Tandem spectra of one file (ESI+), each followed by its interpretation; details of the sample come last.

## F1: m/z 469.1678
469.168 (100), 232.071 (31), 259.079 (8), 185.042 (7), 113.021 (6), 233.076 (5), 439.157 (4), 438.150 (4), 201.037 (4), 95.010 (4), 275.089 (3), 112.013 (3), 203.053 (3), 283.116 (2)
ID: Tentatively COc1cc(C=CCO)cc(OC)c1OC(CO)COC1OC(CO)C(O)C(O)C1O or a related isomer (C20H30O11, [M+Na]+). Class: Organooxygen compounds. RT 2.1 min.
Fragment ions: 95.010 C3H4NaO2+; 113.021 C3H6NaO3+; 185.042 C6H10NaO5+; 201.037 C6H10NaO6+; 203.053 C6H12NaO6+; 232.071 C11H13NaO4+•; 259.079 C9H16NaO7+; 275.089 C13H16NaO5+; 283.116 C12H20NaO6+; 438.150 C19H27NaO10+•; 439.157 C19H28NaO10+ (CH2O lost); 469.168 C20H30NaO11+ (precursor)
Structure candidates for C20H30O11 [M+Na]+, most likely first: COc1cc(C=CCO)cc(OC)c1OC(CO)COC1OC(CO)C(O)C(O)C1O 0.63; other 0.37

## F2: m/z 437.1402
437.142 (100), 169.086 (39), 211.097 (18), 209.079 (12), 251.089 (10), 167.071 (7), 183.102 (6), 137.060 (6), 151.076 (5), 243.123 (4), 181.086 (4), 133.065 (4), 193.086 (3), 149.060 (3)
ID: Formula candidates: C19H26NaO10+ 0.24. RT 2.1 min.

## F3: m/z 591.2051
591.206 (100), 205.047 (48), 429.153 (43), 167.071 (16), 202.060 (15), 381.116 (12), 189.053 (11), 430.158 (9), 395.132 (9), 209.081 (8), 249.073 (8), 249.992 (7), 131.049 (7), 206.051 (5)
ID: Tentatively Citrusin B, COc1cc(C(O)C(CO)Oc2c(OC)cc(C=CCO)cc2OC)ccc1OC1OC(CO)C(O)C(O)C1O or a related isomer (C27H36O13, [M+Na]+). RT 2.1 min.
Fragment ions: 131.049 C9H7O+; 167.071 C9H11O3+; 189.053 C9H10NaO3+; 202.060 C10H11NaO3+•; 205.047 C9H10NaO4+; 209.081 C11H13O4+; 249.073 C11H14NaO5+; 429.153 C21H26NaO8+; 591.206 C27H36NaO13+ (precursor)

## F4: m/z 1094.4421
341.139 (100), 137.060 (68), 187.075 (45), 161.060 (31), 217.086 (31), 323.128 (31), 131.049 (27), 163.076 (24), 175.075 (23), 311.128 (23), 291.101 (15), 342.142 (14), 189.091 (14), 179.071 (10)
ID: [2M+NH4]+ of C26H34O12; probably COc1cc(C(O)C2COC(c3ccc(OC4OC(CO)C(O)C(O)C4O)c(OC)c3)C2CO)ccc1O or a near isomer. Class: Lignan glycosides. This ion alone may not settle the call. RT 2.0 min.
Fragment ions: 131.049 C9H7O+; 137.060 C8H9O2+; 161.060 C10H9O2+; 163.076 C10H11O2+; 175.075 C11H11O2+; 179.071 C10H11O3+; 187.075 C12H11O2+; 189.091 C12H13O2+; 217.086 C13H13O3+; 291.101 C19H15O3+; 311.128 C19H19O4+; 323.128 C20H19O4+; 341.139 C20H21O5+

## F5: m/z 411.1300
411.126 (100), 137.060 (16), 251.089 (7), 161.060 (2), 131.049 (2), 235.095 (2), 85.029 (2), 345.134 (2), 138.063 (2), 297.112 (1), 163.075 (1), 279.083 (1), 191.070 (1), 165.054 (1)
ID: Ion formula probably C19H23O10+. RT 2.1 min.
Fragment ions: 85.029 C4H5O2+; 131.049 C9H7O+; 137.060 C8H9O2+; 161.060 C10H9O2+; 163.075 C10H11O2+; 165.054 C9H9O3+; 191.070 C11H11O3+; 297.112 C18H17O4+; 411.126 C19H23O10+ (precursor)

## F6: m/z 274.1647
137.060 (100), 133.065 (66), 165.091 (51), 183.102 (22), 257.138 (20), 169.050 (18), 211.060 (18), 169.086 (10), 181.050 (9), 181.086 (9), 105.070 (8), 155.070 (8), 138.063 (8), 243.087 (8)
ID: Tentatively 2-[4-(3-Hydroxypropyl)-2-methoxyphenoxy]-1,3-propanediol, COc1cc(CCCO)ccc1OC(CO)CO or a related isomer (C13H20O5, [M+NH4]+). RT 2.0 min.
Fragment ions: 105.070 C8H9+; 133.065 C9H9O+; 137.060 C8H9O2+; 155.070 C8H11O3+; 165.091 C10H13O2+; 169.086 C9H13O3+; 181.086 C10H13O3+ (C3H11NO2 lost); 183.102 C10H15O3+ (C3H9NO2 lost); 257.138 C13H21O5+ (NH3 lost)
Structure candidates for C13H20O5 [M+NH4]+, most likely first: 2-[4-(3-Hydroxypropyl)-2-methoxyphenoxy]-1,3-propanediol, COc1cc(CCCO)ccc1OC(CO)CO 0.39; other 0.61

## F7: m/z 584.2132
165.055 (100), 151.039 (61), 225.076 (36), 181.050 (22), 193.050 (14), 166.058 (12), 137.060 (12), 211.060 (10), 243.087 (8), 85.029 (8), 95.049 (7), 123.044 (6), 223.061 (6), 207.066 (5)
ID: Fragments with one fitting formula: 85.029 C4H5O2+. Formula candidates: C30H34NO11+ 0.41. RT 2.0 min.

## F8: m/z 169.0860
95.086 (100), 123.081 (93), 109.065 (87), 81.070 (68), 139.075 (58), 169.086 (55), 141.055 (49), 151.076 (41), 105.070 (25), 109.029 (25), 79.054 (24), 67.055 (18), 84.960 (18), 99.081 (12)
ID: The ion is C9H13O3+. A better scan would help confirm this. RT 2.0 min.
Fragment ions: 67.055 C5H7+; 79.054 C6H7+ (C3H6O3 lost); 81.070 C6H9+ (C3H4O3 lost); 95.086 C7H11+ (C2H2O3 lost); 99.081 C6H11O+ (C3H2O2 lost); 105.070 C8H9+ (CH2O2 + H2O lost); 109.029 C6H5O2+ (C3H8O lost); 109.065 C7H9O+ (C2H4O2 lost); 123.081 C8H11O+ (CH2O2 lost); 139.075 C8H11O2+ (CH2O lost); 141.055 C7H9O3+ (C2H4 lost); 151.076 C9H11O2+ (H2O lost); 169.086 C9H13O3+ (precursor)

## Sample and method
MS platform: Q Exactive
Material: bedding
Run type: medium control
Title: ONR RatStudy
